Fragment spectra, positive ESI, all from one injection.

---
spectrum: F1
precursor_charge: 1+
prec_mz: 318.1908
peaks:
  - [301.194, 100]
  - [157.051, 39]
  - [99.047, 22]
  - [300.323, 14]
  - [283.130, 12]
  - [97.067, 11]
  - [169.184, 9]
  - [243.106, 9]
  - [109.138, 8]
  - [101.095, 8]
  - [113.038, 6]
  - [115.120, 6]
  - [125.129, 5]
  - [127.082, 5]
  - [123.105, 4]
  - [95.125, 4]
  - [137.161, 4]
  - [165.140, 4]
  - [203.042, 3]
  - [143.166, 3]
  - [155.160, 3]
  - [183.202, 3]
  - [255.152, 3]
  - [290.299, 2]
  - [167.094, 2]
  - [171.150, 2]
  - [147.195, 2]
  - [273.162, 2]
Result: Ion formula C15H28NO6+; adduct and structure open. This scan alone may not settle the call. Some main peaks are unassigned, so the spectrum may be mixed. RT = 9.1 min

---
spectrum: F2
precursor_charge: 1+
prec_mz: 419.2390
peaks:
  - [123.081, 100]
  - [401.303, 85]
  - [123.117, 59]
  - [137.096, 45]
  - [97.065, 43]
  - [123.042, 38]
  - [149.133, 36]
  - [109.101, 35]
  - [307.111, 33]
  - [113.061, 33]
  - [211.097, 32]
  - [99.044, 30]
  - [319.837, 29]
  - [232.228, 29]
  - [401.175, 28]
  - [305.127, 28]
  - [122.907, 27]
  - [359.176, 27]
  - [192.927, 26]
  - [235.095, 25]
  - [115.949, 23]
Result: Tentative composition C22H36NaO6+. This scan alone may not settle the call. RT = 9.1 min.
Fragment ions: 97.065 C6H9O+ | 99.044 C5H7O2+ | 109.101 C8H13+ | 113.061 C6H9O2+ | 123.042 C5H8NaO2+ | 123.081 C8H11O+ | 123.117 C9H15+ | 137.096 C9H13O+ | 149.133 C11H17+ | 211.097 C11H15O4+

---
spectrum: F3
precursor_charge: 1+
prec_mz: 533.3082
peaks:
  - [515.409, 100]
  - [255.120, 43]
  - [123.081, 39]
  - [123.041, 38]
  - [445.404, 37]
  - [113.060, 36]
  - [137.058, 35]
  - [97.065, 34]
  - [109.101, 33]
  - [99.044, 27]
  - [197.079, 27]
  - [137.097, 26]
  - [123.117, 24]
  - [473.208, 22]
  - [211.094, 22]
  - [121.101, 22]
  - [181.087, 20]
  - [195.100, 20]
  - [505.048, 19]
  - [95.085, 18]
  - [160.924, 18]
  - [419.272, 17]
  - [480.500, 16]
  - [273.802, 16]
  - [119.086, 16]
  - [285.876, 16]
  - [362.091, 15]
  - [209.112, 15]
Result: Tentative composition C30H45O8+. This scan alone may not settle the call. RT = 9.1 min

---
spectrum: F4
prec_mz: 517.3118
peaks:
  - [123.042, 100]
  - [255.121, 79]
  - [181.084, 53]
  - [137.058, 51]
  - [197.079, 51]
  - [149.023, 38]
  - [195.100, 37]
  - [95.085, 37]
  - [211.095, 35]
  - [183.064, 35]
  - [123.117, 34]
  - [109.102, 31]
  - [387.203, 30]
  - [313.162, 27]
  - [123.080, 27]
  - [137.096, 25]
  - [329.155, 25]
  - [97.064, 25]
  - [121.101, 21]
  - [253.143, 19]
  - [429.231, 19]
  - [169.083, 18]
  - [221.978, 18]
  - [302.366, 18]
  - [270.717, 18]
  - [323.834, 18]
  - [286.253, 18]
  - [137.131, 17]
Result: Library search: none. No confident formula. By mass alone: 137.096 C9H13O+, 123.117 C9H15+, 123.080 C8H11O+, 121.101 C9H13+, 97.064 C6H9O+, 95.085 C7H11+. RT = 9.2 min

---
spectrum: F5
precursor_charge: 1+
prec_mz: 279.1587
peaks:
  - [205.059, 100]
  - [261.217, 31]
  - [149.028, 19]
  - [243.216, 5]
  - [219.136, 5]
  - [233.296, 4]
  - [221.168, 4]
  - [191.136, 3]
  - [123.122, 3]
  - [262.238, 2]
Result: Ion formula C16H23O4+; adduct and structure open. This scan alone may not settle the call. Some main peaks are unassigned, so the spectrum may be mixed. RT = 9.2 min

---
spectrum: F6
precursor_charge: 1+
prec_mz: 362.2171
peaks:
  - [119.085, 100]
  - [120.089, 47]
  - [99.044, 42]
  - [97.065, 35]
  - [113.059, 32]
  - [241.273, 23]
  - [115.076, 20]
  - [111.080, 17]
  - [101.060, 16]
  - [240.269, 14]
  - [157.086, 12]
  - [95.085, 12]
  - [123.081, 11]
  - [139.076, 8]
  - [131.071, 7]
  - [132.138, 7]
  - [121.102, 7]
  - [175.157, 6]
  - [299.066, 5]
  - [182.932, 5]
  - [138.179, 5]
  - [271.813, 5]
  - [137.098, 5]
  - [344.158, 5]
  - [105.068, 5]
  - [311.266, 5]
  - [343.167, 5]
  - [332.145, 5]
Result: Tentative composition C17H32NO7+. This spectrum alone may not be enough to confirm it. RT = 9.2 min.
Fragment ions: 95.085 C7H11+ | 97.065 C6H9O+ | 99.044 C5H7O2+ | 101.060 C5H9O2+ | 111.080 C7H11O+ | 113.059 C6H9O2+ | 115.076 C6H11O2+ | 119.085 C9H11+ | 121.102 C9H13+ | 123.081 C8H11O+ | 139.076 C8H11O2+ | 157.086 C8H13O3+

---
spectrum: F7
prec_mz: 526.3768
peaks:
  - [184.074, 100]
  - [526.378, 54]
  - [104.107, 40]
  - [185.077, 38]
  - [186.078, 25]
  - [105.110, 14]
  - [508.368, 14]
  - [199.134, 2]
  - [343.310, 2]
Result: Ion formula C26H55NO7P+; adduct and structure open. Likely class: Glycerophospholipids. The selected precursor is its M+2 isotope peak. RT = 9.3 min

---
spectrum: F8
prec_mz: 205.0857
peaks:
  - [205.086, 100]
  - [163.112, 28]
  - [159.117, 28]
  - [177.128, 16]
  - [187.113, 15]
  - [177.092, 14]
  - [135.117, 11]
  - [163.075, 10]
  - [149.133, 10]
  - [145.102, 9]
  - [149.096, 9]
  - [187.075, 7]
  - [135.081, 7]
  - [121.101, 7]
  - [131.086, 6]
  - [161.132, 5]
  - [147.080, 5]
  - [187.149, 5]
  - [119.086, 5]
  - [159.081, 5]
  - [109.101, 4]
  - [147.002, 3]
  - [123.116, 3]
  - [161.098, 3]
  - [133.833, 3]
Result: Tentative composition C12H13O3+. Possibly formed in the source. RT = 9.3 min

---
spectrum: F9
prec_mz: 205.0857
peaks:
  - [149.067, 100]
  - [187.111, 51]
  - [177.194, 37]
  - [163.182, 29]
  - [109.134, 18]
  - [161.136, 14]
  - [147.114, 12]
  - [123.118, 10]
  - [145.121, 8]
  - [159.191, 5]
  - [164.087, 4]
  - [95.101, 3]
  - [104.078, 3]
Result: Tentative composition C12H13O3+. Possibly formed in the source. Some main peaks are unassigned, so the spectrum may be mixed. RT = 9.4 min

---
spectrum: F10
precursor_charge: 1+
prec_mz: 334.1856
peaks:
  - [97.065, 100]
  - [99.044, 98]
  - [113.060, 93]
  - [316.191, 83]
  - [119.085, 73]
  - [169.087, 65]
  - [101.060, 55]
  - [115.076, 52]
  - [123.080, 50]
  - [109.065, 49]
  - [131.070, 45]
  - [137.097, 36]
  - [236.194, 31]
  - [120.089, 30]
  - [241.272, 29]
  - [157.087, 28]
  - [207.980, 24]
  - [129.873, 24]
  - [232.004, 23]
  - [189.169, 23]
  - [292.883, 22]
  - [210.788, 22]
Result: Tentative composition C15H28NO7+. This spectrum alone may not be enough to confirm it. RT = 9.4 min.
Fragment ions: 97.065 C6H9O+ | 99.044 C5H7O2+ | 101.060 C5H9O2+ | 109.065 C7H9O+ | 113.060 C6H9O2+ | 115.076 C6H11O2+ | 119.085 C9H11+ | 123.080 C8H11O+ | 131.070 C6H11O3+ | 137.097 C9H13O+ | 157.087 C8H13O3+ | 169.087 C9H13O3+

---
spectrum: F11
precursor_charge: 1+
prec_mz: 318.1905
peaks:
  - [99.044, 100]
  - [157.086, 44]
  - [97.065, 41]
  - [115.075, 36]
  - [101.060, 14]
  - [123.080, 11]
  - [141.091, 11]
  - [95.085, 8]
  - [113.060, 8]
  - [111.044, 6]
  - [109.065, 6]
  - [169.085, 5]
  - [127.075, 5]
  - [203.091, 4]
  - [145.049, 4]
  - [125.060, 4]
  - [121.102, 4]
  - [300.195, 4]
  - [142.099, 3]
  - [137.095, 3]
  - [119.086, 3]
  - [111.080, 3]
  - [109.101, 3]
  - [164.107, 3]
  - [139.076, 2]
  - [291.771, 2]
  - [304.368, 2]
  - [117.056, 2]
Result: Ion C15H28NO6+, likely [M+NH4]+ of C15H24O6; structure open. RT = 9.4 min.
Fragment ions: 95.085 C7H11+ | 97.065 C6H9O+ | 99.044 C5H7O2+ | 101.060 C5H9O2+ | 109.065 C7H9O+ | 111.044 C6H7O2+ | 113.060 C6H9O2+ | 115.075 C6H11O2+ | 123.080 C8H11O+ | 127.075 C7H11O2+ | 141.091 C8H13O2+ | 157.086 C8H13O3+ | 169.085 C9H13O3+ | 203.091 C9H15O5+
Chance of each structure for C15H24O6 [M+NH4]+: CC=COC1C(C2COC(C)(C)O2)OC2OC(C)(C)OC21 11% | none of these 89%

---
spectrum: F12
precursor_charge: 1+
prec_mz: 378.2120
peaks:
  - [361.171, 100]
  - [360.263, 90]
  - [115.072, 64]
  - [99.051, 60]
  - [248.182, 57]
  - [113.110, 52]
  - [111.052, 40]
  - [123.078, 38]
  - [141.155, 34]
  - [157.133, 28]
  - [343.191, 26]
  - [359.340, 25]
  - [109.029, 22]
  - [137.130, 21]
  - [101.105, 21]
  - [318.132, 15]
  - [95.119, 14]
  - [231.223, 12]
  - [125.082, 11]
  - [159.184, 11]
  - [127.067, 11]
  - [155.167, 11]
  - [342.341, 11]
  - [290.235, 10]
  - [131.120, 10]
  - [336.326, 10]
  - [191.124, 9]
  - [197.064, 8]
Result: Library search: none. No confident formula. By mass alone: 125.082 C5H9N4+, 109.029 C6H5O2+. RT = 9.5 min

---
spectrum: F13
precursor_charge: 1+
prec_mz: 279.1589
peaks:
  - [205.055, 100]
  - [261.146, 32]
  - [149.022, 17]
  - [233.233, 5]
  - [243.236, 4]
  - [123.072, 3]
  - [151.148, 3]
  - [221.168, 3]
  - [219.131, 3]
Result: Ion formula C16H23O4+; adduct and structure open. This scan alone may not settle the call. Some main peaks are unassigned, so the spectrum may be mixed. RT = 9.6 min

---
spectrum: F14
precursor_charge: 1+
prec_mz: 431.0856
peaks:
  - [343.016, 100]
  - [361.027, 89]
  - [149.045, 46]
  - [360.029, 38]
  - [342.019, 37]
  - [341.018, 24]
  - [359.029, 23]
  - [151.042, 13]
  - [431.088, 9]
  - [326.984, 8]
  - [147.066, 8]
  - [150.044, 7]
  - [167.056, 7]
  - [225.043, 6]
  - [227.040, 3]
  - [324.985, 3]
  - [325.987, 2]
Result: Reads as metal adduct ion. RT = 9.6 min

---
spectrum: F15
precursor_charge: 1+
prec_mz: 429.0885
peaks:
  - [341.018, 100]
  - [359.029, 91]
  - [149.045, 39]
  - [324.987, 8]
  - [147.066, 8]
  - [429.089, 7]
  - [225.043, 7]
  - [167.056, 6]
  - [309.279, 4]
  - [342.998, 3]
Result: Reads as siloxane background ion. RT = 9.7 min

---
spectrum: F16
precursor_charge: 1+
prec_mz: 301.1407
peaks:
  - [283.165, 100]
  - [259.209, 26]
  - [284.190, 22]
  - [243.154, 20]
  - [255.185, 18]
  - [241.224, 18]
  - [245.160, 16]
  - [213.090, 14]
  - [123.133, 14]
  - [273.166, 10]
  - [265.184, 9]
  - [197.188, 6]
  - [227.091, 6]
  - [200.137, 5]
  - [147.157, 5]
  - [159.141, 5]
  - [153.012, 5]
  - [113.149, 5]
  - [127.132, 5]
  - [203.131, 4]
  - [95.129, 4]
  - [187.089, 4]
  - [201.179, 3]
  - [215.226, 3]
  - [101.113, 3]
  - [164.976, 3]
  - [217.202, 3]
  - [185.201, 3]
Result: Tentative composition C16H22NaO4+. Some main peaks are unassigned, so the spectrum may be mixed. RT = 9.7 min

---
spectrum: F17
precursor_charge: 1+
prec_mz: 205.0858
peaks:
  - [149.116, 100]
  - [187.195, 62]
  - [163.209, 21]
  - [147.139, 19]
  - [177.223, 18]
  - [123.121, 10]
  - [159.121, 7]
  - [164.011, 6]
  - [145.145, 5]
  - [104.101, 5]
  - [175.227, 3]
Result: Tentative composition C12H13O3+. This scan alone may not settle the call. Some main peaks are unassigned, so the spectrum may be mixed. RT = 9.7 min

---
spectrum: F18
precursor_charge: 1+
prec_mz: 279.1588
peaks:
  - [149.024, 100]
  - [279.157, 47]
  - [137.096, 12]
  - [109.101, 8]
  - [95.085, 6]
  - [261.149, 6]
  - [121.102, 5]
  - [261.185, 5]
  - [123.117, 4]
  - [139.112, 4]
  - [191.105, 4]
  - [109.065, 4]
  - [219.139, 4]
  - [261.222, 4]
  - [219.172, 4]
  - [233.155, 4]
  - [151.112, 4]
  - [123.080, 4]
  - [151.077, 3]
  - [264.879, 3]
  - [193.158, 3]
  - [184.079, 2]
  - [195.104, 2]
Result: Ion C16H23O4+, likely [M+H]+ of C16H22O4; structure open. Likely class: Benzene and substituted derivatives. RT = 9.7 min.
Fragment ions: 95.085 C7H11+ | 109.065 C7H9O+ | 109.101 C8H13+ | 121.102 C9H13+ | 123.117 C9H15+ | 137.096 C9H13O+ | 139.112 C9H15O+ | 149.024 C8H5O3+ | 261.149 C16H21O3+ loss of H2O | 279.157 C16H23O4+ precursor
Chance of each structure for C16H22O4 [M+H]+: Dibutyl phthalate, CCCCOC(=O)c1ccccc1C(=O)OCCCC 30% | Diisobutyl phthalate, CC(C)COC(=O)c1ccccc1C(=O)OCC(C)C 7% | MEHP, CCCCC(CC)COC(=O)c1ccccc1C(=O)O 5% | none of these 58%

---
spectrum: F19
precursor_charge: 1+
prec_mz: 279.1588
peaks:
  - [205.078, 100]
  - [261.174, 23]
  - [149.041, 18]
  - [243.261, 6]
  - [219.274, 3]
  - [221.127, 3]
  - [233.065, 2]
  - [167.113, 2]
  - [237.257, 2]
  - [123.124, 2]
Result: Ion formula C16H23O4+; adduct and structure open. This scan alone may not settle the call. Some main peaks are unassigned, so the spectrum may be mixed. RT = 9.8 min

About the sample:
Source: Homo sapiens
MS platform: LTQ Orbitrap Velos
Preparation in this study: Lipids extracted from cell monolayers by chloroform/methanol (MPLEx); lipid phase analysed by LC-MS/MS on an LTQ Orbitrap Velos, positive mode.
This injection: material: hepatocarcinoma cell line cells; time: 24 h; treatment: Ebola virus infection; method: lipidomics LC-MS/MS positive mode, LTQ Orbitrap Velos; extract: chloroform/methanol lipid phase (MPLEx)
Data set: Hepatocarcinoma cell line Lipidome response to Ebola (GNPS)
